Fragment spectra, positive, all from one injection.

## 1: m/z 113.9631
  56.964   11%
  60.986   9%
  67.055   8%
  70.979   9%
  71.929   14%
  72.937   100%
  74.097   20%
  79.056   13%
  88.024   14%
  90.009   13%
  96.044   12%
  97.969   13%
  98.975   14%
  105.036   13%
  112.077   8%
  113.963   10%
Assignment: No annotation. Observed at 21 s.

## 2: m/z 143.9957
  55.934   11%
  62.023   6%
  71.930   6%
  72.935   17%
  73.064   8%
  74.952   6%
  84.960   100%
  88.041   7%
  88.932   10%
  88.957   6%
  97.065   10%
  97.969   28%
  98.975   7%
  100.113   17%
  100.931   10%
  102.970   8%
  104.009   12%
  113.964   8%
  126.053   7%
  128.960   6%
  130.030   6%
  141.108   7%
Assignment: No annotation. Observed at 23 s.

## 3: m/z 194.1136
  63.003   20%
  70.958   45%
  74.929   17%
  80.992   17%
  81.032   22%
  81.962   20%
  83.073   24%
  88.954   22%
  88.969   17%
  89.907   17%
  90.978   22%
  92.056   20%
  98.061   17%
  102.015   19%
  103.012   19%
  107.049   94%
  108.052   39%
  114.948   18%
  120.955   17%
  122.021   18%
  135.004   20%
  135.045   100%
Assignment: No annotation. Observed at 27 s.

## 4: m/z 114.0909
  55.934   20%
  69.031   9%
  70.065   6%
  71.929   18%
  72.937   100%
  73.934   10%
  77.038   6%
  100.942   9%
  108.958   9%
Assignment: Tentative composition C6H12NO+. This spectrum alone may not be enough to confirm it. Much of the strong signal is not assigned to this ion. Observed at 28 s.

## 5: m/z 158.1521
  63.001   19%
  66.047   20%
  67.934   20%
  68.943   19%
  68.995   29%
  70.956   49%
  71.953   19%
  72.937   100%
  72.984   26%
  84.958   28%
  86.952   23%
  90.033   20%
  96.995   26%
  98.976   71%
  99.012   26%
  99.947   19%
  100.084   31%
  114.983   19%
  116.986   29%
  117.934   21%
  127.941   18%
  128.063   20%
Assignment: No confident match or formula. Observed at 31 s.

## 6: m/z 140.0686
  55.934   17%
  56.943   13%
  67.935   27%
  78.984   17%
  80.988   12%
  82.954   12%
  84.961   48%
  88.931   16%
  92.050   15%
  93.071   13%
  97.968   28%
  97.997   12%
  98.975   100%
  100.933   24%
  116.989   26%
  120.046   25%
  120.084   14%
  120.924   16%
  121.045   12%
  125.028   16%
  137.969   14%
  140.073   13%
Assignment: Unassigned. Observed at 32 s.

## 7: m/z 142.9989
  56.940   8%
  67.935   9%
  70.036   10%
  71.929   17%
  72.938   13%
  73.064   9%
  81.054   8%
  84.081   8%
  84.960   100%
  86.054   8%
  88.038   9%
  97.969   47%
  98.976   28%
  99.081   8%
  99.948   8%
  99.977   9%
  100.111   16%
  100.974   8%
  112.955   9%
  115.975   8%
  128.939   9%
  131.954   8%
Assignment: Unknown. Observed at 36 s.

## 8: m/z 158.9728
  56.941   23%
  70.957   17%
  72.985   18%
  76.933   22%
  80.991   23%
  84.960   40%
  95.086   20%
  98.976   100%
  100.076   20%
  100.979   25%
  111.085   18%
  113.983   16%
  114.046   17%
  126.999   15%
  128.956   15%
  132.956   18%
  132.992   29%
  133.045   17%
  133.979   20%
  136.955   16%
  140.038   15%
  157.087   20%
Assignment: Not annotated. Observed at 37 s.

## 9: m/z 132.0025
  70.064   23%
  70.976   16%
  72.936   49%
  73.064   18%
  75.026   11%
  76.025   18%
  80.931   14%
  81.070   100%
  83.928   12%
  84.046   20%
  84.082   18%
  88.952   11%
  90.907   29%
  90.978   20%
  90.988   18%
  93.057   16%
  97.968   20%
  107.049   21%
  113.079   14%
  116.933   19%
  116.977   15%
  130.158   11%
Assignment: No annotation. Observed at 39 s.

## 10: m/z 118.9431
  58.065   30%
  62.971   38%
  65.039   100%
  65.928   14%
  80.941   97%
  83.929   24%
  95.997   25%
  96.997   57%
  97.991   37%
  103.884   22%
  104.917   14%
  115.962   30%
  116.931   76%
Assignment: Unassigned. Observed at 43 s.

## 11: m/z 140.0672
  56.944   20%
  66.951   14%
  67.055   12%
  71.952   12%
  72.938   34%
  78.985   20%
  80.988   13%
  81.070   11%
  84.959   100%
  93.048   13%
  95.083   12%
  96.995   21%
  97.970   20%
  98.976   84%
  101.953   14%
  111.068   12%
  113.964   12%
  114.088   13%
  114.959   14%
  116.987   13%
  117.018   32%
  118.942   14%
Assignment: No annotation. Observed at 44 s.

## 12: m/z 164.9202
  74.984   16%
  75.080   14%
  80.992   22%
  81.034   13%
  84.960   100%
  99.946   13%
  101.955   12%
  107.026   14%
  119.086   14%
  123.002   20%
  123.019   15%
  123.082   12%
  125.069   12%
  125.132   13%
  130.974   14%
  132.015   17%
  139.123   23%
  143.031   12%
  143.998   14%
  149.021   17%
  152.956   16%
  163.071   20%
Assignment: No confident match or formula. Observed at 52 s.

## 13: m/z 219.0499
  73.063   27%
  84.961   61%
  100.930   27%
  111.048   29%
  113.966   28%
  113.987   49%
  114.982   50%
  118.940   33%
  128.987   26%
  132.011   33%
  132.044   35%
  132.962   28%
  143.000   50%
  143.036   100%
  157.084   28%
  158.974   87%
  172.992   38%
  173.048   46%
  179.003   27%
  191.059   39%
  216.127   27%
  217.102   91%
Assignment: Unassigned. Observed at 54 s.

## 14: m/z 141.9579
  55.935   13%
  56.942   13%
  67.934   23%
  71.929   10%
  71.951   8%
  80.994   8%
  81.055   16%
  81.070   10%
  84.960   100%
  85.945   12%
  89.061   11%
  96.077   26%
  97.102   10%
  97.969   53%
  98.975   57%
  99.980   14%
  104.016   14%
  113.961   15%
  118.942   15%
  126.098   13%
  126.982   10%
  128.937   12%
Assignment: Mass differences fit CO2 to 97.969. Observed at 56 s.

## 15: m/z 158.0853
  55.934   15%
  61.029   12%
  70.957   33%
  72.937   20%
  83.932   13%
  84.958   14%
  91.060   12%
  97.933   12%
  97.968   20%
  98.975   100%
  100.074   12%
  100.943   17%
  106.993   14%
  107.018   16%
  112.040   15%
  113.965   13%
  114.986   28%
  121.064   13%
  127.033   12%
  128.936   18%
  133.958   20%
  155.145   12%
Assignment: Unknown. Observed at 58 s.

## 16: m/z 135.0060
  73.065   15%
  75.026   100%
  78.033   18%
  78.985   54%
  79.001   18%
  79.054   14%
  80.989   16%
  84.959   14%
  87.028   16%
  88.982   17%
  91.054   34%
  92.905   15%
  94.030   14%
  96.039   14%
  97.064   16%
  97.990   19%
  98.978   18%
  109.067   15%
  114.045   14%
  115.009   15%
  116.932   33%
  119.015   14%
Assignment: Not annotated. Observed at 62 s.

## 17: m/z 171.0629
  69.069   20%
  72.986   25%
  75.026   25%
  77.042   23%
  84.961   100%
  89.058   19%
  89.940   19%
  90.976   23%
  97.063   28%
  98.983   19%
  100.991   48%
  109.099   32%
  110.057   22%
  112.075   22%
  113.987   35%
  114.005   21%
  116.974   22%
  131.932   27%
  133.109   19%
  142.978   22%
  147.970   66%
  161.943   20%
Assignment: Tentative composition C6H12NaO4+. This spectrum alone may not be enough to confirm it. Much of the strong signal is not assigned to this ion. Observed at 63 s.

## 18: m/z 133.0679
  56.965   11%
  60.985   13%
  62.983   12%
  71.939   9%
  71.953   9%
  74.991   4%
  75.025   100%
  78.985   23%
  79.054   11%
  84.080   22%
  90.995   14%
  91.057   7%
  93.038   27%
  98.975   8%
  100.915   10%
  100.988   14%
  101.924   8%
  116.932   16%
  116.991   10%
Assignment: No annotation. Observed at 64 s.

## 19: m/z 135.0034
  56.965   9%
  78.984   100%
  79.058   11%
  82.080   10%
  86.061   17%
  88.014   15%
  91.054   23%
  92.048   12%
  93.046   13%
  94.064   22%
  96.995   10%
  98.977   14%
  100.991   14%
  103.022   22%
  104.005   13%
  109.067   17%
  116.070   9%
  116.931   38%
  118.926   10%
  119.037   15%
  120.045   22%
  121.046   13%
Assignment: Unknown. Observed at 70 s.

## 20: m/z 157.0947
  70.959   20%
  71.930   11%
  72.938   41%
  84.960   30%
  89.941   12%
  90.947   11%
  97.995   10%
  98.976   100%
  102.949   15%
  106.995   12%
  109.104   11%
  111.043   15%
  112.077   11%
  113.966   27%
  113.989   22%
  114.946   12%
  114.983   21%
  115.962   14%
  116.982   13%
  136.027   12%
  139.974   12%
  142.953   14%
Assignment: Unassigned. Observed at 75 s.

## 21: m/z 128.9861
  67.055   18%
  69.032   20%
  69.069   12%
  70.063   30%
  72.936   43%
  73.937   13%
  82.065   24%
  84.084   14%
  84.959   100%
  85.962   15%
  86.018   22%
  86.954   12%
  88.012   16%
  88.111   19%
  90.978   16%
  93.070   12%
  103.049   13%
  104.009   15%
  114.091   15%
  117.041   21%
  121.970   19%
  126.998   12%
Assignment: Unknown. Observed at 82 s.

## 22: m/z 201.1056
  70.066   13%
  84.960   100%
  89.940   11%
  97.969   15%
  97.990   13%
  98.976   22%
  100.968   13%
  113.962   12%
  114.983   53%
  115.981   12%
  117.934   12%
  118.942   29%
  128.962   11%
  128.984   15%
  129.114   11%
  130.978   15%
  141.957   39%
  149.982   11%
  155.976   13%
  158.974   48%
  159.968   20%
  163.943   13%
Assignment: Not annotated. Observed at 84 s.

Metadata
Study design: Pseudomonas psychrophila JB418 was grown on 10% cheese curd agar and extracted with acetonitrile for LC-MS/MS. Individual biological replicates, a pooled replicate, medium controls and solvent blanks were analysed.
Run type: blank
Data set: 20200311 Pseudomonas psychrophila sp JB418 MS2
Accession: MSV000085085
